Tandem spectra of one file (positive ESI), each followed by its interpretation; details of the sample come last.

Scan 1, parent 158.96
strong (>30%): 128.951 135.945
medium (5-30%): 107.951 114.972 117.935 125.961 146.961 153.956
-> Likely inorganic or metal-containing ion. (p = 0.80). tR 11.7 min.

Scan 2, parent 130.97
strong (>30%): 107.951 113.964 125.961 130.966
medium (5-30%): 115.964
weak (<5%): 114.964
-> Likely inorganic or metal-containing ion. (p = 0.80). tR 11.7 min.

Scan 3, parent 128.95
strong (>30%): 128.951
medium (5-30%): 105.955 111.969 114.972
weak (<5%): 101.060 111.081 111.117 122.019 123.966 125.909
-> Likely inorganic or metal-containing ion. This scan alone may not settle the call. (p = 0.78). tR 11.7 min.

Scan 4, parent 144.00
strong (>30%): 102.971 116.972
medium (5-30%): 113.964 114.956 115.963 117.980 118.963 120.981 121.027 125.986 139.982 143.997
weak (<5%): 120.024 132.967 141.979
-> Likely inorganic or metal-containing ion. (p = 0.80). tR 11.7 min.

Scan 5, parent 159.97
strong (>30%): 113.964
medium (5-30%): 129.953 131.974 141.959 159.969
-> Likely inorganic or metal-containing ion. (p = 0.80). tR 11.7 min.

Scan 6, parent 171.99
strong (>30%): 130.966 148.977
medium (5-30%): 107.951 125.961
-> Likely inorganic or metal-containing ion. (p = 0.80). tR 11.7 min.

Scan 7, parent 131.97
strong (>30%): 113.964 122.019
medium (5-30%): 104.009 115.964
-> Likely inorganic or metal-containing ion. (p = 0.80). tR 11.7 min.

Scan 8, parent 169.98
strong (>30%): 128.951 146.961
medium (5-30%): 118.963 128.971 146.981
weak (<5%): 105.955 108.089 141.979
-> Likely inorganic or metal-containing ion. (p = 0.80). tR 11.7 min.

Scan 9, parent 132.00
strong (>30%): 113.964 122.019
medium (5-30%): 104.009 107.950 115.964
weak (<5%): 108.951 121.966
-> Likely inorganic or metal-containing ion. (p = 0.80). tR 11.7 min.

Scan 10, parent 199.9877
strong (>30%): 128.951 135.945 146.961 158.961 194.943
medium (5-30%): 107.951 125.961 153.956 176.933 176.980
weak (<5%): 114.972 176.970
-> Likely inorganic or metal-containing ion. (p = 0.80). tR 11.7 min.

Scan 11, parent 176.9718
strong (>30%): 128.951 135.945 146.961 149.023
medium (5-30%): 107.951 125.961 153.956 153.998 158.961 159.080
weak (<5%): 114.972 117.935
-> Likely inorganic or metal-containing ion. (p = 0.80). tR 11.7 min.

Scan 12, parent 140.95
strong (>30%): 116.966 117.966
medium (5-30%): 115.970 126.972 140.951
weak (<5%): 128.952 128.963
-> Likely inorganic or metal-containing ion. (p = 0.80). tR 11.7 min.

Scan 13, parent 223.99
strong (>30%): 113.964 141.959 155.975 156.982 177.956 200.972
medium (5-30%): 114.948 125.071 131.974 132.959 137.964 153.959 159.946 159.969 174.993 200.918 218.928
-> Likely inorganic or metal-containing ion. (p = 0.80). tR 11.7 min.

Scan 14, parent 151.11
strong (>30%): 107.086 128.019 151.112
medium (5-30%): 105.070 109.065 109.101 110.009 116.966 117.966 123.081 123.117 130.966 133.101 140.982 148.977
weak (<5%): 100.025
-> Small ions: 133.101 C10H13+, 123.117 C9H15+, 109.101 C8H13+, 109.065 C7H9O+, 107.086 C8H11+, 105.070 C8H9+. Formula: undetermined. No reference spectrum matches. tR 11.7 min.

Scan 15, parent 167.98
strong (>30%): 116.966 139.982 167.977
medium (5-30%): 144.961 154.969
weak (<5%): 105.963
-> Likely inorganic or metal-containing ion. (p = 0.80). tR 11.8 min.

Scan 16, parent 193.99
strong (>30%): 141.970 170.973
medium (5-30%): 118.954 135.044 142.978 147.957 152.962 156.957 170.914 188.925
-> Likely inorganic or metal-containing ion. (p = 0.80). tR 11.8 min.

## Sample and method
Listed for the study as a whole: Homo sapiens, Felis catus
Instrument: qExactive
Preparation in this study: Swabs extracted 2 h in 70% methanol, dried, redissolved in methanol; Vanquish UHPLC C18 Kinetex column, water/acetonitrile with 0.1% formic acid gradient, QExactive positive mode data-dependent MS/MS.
Extract: 70% methanol swab extract
Method: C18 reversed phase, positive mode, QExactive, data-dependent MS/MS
Dataset: Fermentation Festival Samples GNPS
